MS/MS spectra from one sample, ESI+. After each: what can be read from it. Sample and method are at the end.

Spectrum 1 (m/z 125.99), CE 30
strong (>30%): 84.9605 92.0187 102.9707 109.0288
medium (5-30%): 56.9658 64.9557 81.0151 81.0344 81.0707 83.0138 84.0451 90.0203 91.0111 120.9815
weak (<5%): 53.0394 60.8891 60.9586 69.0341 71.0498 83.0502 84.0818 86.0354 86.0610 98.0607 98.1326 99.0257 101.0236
Unassigned. RT 9.8 min.

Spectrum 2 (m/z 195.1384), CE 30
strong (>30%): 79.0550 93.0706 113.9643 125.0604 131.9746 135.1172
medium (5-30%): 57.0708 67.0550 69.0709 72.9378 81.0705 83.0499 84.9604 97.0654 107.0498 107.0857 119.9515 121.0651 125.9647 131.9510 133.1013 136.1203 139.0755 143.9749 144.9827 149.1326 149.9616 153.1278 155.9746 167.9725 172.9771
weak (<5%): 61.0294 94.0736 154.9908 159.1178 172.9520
Small ions: 149.1326 C11H17+, 135.1172 C10H15+, 133.1013 C10H13+, 107.0857 C8H11+, 107.0498 C7H7O+, 93.0706 C7H9+, 83.0499 C5H7O+, 81.0705 C6H9+, 79.0550 C6H7+, 69.0709 C5H9+, 67.0550 C5H7+, 57.0708 C4H9+. RT 9.6 min.

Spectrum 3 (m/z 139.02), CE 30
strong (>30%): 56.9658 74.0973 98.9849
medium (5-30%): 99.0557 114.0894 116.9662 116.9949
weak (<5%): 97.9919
Unknown. RT 9.7 min.

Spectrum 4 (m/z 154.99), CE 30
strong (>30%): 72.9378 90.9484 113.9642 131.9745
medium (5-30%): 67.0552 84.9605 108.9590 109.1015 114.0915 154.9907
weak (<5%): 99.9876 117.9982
Reads as inorganic or metal-containing ion. (p = 0.80). RT 9.8 min.

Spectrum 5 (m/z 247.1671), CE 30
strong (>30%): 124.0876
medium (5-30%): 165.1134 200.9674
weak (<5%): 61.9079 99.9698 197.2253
Possibly a dimer of the ion at 124.0876. RT 9.8 min.

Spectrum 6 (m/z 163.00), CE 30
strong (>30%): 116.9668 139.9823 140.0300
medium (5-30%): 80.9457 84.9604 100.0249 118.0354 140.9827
Reads as inorganic or metal-containing ion. (p = 0.80). RT 9.8 min.

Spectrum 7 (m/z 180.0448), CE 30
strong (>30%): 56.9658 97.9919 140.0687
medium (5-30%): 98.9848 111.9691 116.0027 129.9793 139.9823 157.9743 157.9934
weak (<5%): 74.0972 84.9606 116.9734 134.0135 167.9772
Probably not a sample metabolite as such: calcium adduct ion, CaC6H10N3O+. (p = 0.73). RT 9.8 min.

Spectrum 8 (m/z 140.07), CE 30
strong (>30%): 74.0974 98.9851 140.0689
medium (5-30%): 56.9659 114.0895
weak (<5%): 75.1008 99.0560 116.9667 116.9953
Small ions: 99.0560 C4H7N2O+. RT 9.8 min.

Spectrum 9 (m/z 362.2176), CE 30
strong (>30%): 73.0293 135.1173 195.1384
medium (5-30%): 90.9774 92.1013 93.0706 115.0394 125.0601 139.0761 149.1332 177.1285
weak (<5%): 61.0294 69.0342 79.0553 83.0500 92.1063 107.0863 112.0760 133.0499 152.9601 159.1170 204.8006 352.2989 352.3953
Small ions: 149.1332 C11H17+, 135.1173 C10H15+, 115.0394 C5H7O3+, 93.0706 C7H9+, 73.0293 C3H5O2+. RT 9.7 min.

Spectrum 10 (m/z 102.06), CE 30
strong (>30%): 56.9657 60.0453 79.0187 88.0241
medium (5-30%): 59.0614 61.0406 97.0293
Unknown. The spectrum may be mixed. RT 9.8 min.

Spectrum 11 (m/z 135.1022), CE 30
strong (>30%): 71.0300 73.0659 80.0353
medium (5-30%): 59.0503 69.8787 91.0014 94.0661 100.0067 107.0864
Small ions: 73.0659 C4H9O+, 59.0503 C3H7O+. RT 9.7 min.

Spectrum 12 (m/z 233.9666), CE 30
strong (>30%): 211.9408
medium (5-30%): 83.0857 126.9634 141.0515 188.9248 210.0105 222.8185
Reads as inorganic or metal-containing ion. (p = 0.65). RT 9.8 min.

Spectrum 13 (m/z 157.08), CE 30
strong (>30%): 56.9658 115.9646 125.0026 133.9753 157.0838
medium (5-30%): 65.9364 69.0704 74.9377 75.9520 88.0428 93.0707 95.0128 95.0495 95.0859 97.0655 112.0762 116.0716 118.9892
Small ions: 95.0859 C7H11+, 93.0707 C7H9+, 69.0704 C5H9+. RT 9.8 min.

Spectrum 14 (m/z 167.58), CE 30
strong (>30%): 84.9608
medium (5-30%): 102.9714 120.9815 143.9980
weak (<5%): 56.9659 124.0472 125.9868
Reads as inorganic or metal-containing ion. (p = 0.65). RT 9.8 min.

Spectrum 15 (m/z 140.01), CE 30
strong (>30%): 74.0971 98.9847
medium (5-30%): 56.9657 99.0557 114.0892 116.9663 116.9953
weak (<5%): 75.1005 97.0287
Unassigned. The spectrum may be mixed. RT 9.8 min.

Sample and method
Organism: Zea mays
Acquired on: Thermo Q Exactive Orbitrap
Run details: treatment: control temperature (normal day / normal night); material: Maize kernel; method: positive mode; time: 16 days after pollination; chromatography: Reversed phase; ACE Excel 2 C18-PFP (100 x 2.1mm, 2um)
Dataset: 2014 Biotron Experiment Metabolites
